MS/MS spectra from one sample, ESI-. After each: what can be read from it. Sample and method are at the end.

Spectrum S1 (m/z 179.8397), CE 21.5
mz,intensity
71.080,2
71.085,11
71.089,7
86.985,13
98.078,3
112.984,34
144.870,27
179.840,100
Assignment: Likely inorganic or metal-containing ion. The spectrum may be mixed. It comes off at 37.4 min.

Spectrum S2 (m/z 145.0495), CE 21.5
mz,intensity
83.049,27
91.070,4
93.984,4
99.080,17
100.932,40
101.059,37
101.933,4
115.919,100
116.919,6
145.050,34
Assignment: Likely inorganic or metal-containing ion. This scan alone may not settle the call. The spectrum may be mixed. It comes off at 37.5 min.

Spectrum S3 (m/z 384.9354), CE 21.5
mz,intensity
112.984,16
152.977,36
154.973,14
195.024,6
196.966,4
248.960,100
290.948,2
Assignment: Likely inorganic or metal-containing ion. It comes off at 37.5 min.

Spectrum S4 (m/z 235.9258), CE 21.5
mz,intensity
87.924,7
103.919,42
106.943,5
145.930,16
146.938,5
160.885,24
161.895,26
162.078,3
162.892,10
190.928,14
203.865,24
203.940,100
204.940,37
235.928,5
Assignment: Likely inorganic or metal-containing ion. It comes off at 37.5 min.

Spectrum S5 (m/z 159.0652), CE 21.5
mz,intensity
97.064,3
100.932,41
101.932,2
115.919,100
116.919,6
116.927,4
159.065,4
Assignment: Likely inorganic or metal-containing ion. The spectrum may be mixed. It comes off at 37.4 min.

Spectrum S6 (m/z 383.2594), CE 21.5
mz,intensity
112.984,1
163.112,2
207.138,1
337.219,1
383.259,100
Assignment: Ion C25H35O3-, likely [M-H]- of C25H36O3; structure open. It comes off at 37.5 min.

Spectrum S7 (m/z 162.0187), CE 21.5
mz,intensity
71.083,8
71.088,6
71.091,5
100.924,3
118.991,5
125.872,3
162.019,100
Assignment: Likely inorganic or metal-containing ion. This scan alone may not settle the call. The spectrum may be mixed. It comes off at 37.5 min.

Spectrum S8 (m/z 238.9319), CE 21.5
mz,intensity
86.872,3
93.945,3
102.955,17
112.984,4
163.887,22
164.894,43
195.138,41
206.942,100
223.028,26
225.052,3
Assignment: Likely inorganic or metal-containing ion. It comes off at 37.4 min.

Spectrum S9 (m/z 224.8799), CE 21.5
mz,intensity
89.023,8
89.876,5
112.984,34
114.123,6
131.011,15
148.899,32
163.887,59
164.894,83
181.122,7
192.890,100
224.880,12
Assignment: Likely inorganic or metal-containing ion. It comes off at 37.5 min.

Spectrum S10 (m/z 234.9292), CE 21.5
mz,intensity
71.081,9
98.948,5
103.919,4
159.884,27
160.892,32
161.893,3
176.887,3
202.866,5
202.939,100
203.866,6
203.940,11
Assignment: Likely inorganic or metal-containing ion. It comes off at 37.5 min.

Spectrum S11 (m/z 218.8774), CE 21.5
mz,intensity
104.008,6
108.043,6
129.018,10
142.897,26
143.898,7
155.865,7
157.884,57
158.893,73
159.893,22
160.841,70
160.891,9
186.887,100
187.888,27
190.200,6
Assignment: Likely inorganic or metal-containing ion. It comes off at 37.5 min.

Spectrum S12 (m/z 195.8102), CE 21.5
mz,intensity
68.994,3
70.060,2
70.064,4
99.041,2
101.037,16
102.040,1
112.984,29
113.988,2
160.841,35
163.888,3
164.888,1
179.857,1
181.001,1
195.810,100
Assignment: Likely inorganic or metal-containing ion. It comes off at 37.5 min.

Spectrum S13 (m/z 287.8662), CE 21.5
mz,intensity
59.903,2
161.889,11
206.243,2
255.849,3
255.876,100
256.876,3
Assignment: Likely inorganic or metal-containing ion. This scan alone may not settle the call. It comes off at 37.5 min.

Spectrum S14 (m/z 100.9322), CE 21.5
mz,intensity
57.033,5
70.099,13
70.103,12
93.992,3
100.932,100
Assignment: Likely inorganic or metal-containing ion. This scan alone may not settle the call. It comes off at 37.5 min.

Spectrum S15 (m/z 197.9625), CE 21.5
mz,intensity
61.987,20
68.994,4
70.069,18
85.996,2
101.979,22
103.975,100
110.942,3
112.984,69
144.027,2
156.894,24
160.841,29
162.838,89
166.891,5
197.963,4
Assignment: Likely inorganic or metal-containing ion. This scan alone may not settle the call. The spectrum may be mixed. It comes off at 37.5 min.

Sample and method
Organism: Solanum lycopersicum
Mass spectrometer: Thermo Q Exactive Plus Orbitrap
Preparation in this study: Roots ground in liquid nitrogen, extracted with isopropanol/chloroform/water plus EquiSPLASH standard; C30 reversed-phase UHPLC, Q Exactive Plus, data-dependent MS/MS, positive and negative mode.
Material: roots
Strain: Moneymaker
Extract: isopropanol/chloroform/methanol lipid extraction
Method: C30 reversed phase, negative mode
Treatment: hypoxia (48 h waterlogging)
Dataset: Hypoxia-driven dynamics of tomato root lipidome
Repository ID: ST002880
